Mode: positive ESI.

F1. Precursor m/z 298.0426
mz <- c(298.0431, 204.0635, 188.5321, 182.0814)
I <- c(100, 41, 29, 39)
Reads as inorganic or metal-containing ion. This scan alone may not settle the call. (p = 0.78).

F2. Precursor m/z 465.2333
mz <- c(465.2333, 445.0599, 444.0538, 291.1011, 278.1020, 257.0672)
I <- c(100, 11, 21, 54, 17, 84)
Ion formula probably C21H37O11+. This scan alone may not settle the call. Much of the strong signal is not assigned to this ion.

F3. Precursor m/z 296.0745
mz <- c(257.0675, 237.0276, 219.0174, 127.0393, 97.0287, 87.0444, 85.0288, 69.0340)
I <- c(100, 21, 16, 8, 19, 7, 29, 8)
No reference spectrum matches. Formula: undetermined. By mass alone: 127.0393 C6H7O3+, 97.0287 C5H5O2+, 87.0444 C4H7O2+, 85.0288 C4H5O2+, 69.0340 C4H5O+.

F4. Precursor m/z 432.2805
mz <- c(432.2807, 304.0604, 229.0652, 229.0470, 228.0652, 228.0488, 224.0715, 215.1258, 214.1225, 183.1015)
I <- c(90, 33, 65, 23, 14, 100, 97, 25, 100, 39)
Composition C18H42NO10+; not identified further. This scan alone may not settle the call.

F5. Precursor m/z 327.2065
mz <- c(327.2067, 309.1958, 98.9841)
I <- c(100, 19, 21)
Ion formula probably C20H27N2O2+. This scan alone may not settle the call.

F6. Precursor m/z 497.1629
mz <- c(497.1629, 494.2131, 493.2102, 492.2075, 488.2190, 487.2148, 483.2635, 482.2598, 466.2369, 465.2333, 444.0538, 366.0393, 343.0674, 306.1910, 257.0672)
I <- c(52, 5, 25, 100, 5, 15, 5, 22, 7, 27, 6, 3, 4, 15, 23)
Ion formula probably C21H30NaO12+. This scan alone may not settle the call. Much of the strong signal is not assigned to this ion.

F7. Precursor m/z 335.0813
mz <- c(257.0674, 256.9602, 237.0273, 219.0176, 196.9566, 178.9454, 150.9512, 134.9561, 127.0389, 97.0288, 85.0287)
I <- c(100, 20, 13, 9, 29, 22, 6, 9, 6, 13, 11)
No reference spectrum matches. Formula: undetermined. By mass alone: 127.0389 C6H7O3+, 97.0288 C5H5O2+, 85.0287 C4H5O2+.

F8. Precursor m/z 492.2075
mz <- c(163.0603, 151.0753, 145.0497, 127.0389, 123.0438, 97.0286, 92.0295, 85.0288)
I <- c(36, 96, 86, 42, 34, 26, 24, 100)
assignment <- c("C6H11O5+", "C9H11O2+", "C6H9O4+", "C6H7O3+", "C7H7O2+", "C5H5O2+", NA, "C4H5O2+")
[M+NH4]+ of C21H30O12; probably C=CCc1ccc(OC2OC(COC3OC(CO)C(O)C(O)C3O)C(O)C(O)C2O)c(O)c1 or a near isomer. Likely class: Organooxygen compounds. (p = 0.82).
